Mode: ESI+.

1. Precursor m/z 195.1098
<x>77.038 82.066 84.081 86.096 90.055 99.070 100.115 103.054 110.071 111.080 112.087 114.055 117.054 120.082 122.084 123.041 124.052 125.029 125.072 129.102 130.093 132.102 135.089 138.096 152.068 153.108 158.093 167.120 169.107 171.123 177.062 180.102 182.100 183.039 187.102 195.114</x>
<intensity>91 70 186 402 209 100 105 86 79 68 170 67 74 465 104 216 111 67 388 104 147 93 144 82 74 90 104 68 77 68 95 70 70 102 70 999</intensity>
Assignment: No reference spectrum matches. No confident formula. Precursor loses C2H4O2 to 135.089. Small ions: 114.055 C5H8NO2+, 90.055 C3H8NO2+, 86.096 C5H12N+, 84.081 C5H10N+, 82.066 C5H8N+. Often a marker: 86.096 (leucine or isoleucine immonium), 84.081 (lysine or pipecolate immonium); isomers are possible. Retention time: 0.7 min.

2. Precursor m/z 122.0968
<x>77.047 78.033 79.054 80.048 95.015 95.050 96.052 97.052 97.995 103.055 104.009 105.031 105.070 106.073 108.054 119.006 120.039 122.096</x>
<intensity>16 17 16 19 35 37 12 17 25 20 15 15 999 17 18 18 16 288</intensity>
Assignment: Composition C8H12N+; not identified further. Likely class: Benzene and substituted derivatives. This scan alone may not settle the call. Retention time: 0.9 min.
Peak assignments: m/z 105.070 C8H9+ (NH3 lost) | m/z 122.096 C8H12N+ (precursor)

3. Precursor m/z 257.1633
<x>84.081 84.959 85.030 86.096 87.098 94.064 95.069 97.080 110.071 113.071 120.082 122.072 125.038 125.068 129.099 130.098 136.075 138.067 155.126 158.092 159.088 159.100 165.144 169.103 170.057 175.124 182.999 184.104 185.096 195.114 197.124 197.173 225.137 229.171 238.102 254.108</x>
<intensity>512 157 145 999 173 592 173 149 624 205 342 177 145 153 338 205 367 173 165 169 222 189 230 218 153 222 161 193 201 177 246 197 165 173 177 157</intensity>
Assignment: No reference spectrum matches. No confident formula. Precursor loses CH4O to 225.137. Small ions: 120.082 C8H10N+, 113.071 C5H9N2O+, 86.096 C5H12N+, 84.081 C5H10N+. Often a marker: 120.082 (phenylalanine immonium), 86.096 (leucine or isoleucine immonium), 84.081 (lysine or pipecolate immonium); isomers are possible. Retention time: 1.5 min.

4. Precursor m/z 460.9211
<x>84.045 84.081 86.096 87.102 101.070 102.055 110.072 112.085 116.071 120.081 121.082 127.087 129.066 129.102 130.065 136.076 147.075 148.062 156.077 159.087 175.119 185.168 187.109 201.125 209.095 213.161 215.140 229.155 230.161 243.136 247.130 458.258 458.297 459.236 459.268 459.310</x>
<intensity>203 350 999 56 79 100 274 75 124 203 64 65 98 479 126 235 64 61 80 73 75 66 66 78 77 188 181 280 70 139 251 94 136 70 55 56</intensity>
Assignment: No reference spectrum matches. No confident formula. Small ions: 130.065 C9H8N+, 120.081 C8H10N+, 116.071 C5H10NO2+, 102.055 C4H8NO2+, 101.070 C4H9N2O+, 86.096 C5H12N+, 84.081 C5H10N+, 84.045 C4H6NO+. Often a marker: 120.081 (phenylalanine immonium), 86.096 (leucine or isoleucine immonium), 84.081 (lysine or pipecolate immonium); isomers are possible. Retention time: 2.4 min.

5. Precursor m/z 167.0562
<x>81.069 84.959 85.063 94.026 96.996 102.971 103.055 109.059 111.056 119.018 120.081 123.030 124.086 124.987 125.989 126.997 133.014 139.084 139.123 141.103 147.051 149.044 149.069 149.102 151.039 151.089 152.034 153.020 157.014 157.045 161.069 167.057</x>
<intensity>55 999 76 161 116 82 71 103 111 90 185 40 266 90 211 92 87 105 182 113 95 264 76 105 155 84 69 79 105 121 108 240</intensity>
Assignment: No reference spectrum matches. No confident formula. Small ions: 111.056 C5H7N2O+. Retention time: 3.3 min.

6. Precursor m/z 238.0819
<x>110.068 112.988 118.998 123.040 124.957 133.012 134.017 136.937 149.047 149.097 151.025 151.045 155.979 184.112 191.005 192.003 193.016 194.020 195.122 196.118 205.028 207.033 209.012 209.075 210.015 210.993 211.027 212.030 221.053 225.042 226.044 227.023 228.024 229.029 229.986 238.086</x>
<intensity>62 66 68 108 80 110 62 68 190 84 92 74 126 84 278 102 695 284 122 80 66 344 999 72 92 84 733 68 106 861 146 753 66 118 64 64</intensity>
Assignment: Reads as calcium adduct ion (CaC10H18N2S+). Retention time: 3.9 min.

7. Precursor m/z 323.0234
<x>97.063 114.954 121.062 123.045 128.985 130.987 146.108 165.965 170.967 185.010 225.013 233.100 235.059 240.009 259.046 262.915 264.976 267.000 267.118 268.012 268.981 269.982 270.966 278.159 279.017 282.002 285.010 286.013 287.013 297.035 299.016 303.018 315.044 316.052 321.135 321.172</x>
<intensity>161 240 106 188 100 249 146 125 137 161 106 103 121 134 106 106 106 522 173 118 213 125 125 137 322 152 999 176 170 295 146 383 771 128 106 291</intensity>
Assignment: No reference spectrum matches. No confident formula. Precursor loses HF to 303.018. Small ions: 123.045 C7H7O2+. Retention time: 4.1 min.

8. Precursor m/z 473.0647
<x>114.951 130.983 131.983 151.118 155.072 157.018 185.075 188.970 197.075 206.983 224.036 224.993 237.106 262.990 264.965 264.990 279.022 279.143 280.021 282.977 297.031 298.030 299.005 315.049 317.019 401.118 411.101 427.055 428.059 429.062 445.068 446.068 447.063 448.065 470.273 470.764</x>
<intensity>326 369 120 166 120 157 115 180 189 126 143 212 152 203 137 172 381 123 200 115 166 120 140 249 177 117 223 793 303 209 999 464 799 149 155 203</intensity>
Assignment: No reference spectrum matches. No confident formula. Precursor loses CO to 445.068, C6H8O6 to 297.031. Retention time: 5.5 min.

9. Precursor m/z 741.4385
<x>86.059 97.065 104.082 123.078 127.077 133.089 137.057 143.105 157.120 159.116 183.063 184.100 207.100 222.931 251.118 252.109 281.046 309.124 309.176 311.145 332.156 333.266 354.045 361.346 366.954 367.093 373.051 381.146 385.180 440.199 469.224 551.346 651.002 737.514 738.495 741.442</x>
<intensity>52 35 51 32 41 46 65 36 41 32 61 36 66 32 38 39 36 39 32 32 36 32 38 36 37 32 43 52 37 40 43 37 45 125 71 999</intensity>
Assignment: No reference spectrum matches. No confident formula. Small ions: 104.082 C3H10N3O+, 86.059 C4H8NO+. Retention time: 5.6 min.

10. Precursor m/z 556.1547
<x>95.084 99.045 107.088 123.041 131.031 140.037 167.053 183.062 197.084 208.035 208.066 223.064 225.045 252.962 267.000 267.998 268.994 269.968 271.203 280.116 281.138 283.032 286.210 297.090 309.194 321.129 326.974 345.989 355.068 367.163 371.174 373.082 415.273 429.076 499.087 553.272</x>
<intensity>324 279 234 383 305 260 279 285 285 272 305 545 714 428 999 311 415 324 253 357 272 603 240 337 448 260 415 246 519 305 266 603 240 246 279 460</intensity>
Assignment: Reads as siloxane background ion. This scan alone may not settle the call. Retention time: 6.2 min.

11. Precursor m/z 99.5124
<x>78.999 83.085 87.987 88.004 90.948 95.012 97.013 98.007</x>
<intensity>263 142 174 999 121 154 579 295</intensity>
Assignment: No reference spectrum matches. No confident formula. Retention time: 6.7 min.

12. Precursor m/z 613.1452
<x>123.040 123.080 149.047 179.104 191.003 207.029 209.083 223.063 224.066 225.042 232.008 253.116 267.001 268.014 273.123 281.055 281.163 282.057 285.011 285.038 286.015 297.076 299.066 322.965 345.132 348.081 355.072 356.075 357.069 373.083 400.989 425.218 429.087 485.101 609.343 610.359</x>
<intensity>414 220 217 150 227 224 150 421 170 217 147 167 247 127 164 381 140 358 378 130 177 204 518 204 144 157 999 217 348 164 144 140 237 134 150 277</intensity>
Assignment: Reads as siloxane background ion. This scan alone may not settle the call. Retention time: 6.7 min.

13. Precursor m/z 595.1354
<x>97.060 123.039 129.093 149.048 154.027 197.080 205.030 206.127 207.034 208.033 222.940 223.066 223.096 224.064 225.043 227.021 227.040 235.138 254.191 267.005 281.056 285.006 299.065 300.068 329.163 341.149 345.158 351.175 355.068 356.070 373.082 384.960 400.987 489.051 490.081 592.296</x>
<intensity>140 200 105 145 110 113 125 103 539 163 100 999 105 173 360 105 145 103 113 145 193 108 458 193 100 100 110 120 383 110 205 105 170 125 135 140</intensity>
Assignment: Reads as siloxane background ion. This scan alone may not settle the call. Retention time: 6.9 min.

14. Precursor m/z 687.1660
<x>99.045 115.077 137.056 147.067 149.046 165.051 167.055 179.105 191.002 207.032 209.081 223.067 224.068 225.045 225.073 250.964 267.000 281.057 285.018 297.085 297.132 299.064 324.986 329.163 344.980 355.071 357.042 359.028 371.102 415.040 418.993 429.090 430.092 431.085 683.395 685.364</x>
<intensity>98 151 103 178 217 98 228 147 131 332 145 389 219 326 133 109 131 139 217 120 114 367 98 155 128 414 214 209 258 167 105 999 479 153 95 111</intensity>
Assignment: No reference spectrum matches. No confident formula. Small ions: 99.045 C5H7O2+. Retention time: 7.5 min.

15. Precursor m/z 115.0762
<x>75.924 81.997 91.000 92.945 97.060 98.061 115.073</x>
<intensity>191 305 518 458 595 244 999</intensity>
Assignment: Composition C6H11O2+; not identified further. This scan alone may not settle the call. Retention time: 9.7 min.

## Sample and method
Organism or sample type: Eggerthella lenta
Acquired on: maXis
Preparation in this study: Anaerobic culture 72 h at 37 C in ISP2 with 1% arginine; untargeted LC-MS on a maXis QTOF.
Run details: time: 72 h; method: maXis; medium: ISP2 with 1% arginine; setting: anaerobic, 37 C; strain: CC86D54
Project: UCSF E lenta cultures of 30 isolates
MassIVE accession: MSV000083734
